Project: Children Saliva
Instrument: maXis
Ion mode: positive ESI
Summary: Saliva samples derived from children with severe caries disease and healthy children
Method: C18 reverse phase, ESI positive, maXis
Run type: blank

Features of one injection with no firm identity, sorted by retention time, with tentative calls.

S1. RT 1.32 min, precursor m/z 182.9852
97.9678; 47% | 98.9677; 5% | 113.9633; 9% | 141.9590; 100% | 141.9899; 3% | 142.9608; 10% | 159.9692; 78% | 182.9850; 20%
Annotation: Likely inorganic or metal-containing ion. Estimated probability 0.80.

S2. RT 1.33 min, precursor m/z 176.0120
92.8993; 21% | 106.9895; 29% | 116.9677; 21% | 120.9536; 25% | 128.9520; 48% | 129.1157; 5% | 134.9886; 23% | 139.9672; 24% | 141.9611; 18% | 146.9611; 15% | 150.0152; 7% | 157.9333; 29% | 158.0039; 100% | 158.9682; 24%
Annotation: Probably not a sample metabolite as such: iron adduct ion, FeC5H12O3+. A better scan would help confirm this. Estimated probability 0.66.

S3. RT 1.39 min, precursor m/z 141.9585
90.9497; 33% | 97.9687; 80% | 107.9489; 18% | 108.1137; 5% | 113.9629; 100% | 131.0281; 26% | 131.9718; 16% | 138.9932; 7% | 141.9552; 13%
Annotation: Likely inorganic or metal-containing ion. Estimated probability 0.80.

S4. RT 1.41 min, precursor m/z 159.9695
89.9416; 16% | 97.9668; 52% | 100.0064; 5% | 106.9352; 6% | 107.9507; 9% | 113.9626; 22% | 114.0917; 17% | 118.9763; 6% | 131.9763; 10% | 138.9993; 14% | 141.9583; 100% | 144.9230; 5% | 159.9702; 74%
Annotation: Likely inorganic or metal-containing ion. Estimated probability 0.80.

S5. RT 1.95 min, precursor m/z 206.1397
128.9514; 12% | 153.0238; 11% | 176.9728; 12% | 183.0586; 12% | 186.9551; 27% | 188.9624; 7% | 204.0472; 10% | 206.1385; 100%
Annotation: Best ion formula, uncertain: C9H20NO4+. A better scan would help confirm this.

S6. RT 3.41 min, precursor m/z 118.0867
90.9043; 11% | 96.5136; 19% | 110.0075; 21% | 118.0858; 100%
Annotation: Best ion formula, uncertain: C5H12NO2+. A better scan would help confirm this.

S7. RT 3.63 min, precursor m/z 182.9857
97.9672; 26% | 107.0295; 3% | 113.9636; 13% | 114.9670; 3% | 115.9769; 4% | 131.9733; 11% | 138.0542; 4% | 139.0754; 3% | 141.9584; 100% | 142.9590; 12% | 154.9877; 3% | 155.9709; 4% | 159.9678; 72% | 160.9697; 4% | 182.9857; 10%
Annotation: Likely inorganic or metal-containing ion. Estimated probability 0.80.

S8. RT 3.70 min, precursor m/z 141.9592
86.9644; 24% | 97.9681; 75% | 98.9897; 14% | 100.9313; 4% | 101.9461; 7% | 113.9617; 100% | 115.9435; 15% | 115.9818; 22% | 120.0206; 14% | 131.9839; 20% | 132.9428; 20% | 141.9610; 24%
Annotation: Best ion formula, uncertain: C4NO3S+. Another ion of the same compound would help confirm this.

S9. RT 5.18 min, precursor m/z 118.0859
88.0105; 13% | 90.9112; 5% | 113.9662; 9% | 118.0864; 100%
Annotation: Best ion formula, uncertain: C5H12NO2+. A better scan would help confirm this.

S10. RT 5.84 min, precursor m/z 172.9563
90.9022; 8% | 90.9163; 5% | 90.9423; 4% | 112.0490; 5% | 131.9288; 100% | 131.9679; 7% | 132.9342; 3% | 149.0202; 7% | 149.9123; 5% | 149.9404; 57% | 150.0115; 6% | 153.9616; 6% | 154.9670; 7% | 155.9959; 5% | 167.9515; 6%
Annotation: Likely inorganic or metal-containing ion. Estimated probability 0.80.

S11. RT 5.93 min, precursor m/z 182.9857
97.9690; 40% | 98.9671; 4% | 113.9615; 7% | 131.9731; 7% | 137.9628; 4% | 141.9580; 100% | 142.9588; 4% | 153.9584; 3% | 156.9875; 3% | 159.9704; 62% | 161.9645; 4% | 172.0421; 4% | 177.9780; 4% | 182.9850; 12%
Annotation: Likely inorganic or metal-containing ion. Estimated probability 0.80.

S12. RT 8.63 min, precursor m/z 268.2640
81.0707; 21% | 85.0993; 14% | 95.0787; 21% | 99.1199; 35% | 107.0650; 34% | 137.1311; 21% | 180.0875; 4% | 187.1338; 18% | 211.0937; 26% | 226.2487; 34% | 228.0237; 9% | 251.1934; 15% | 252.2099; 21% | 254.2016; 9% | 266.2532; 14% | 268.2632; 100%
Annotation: Best ion formula, uncertain: C17H34NO+. A better scan would help confirm this. Some main peaks are unassigned, so the spectrum may be mixed.
